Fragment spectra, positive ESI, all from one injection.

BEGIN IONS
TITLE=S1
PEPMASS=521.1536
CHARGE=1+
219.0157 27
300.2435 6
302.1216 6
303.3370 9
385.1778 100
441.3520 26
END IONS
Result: No formula scored well. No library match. RT = 8.3 min

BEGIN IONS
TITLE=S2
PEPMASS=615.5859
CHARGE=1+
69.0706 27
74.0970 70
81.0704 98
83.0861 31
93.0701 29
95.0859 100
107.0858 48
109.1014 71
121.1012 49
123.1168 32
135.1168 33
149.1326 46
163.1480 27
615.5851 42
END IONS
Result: Tentative composition C45H75+. RT = 8.0 min.
Annotated peaks: m/z 615.5851 precursor; m/z 163.1480 C12H19+; m/z 149.1326 C11H17+; m/z 135.1168 C10H15+; m/z 123.1168 C9H15+; m/z 121.1012 C9H13+; m/z 109.1014 C8H13+; m/z 107.0858 C8H11+; m/z 95.0859 C7H11+; m/z 93.0701 C7H9+; m/z 83.0861 C6H11+; m/z 81.0704 C6H9+; m/z 69.0706 C5H9+

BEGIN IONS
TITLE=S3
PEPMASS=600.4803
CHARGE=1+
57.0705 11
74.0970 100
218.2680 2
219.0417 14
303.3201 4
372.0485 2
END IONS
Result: Fragments with one fitting formula: 74.0970 C4H12N+. Formula candidates: C32H67NNaO7+ 0.09. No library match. RT = 7.4 min

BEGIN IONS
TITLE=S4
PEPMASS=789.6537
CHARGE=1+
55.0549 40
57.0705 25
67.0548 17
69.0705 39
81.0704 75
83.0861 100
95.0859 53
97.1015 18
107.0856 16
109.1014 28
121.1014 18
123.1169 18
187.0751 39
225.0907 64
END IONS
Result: C56H85O2+; most likely C56H84O2 as [M+H]+. No structure assigned. RT = 7.6 min.
Annotated peaks: m/z 225.0907 C15H13O2+; m/z 187.0751 C12H11O2+; m/z 123.1169 C9H15+; m/z 121.1014 C9H13+; m/z 109.1014 C8H13+; m/z 107.0856 C8H11+; m/z 97.1015 C7H13+; m/z 95.0859 C7H11+; m/z 83.0861 C6H11+; m/z 81.0704 C6H9+; m/z 69.0705 C5H9+; m/z 67.0548 C5H7+; m/z 57.0705 C4H9+; m/z 55.0549 C4H7+

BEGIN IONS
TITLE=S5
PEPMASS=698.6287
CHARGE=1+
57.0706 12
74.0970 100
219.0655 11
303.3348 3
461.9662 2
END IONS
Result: Tentative composition C42H84NO6+. RT = 7.7 min.
Annotated peaks: m/z 74.0970 C4H12N+; m/z 57.0706 C4H9+

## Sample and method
Source: Streptomyces sp.
Acquired on: Q Exactive HF
Method: high mass range acquisition
Project: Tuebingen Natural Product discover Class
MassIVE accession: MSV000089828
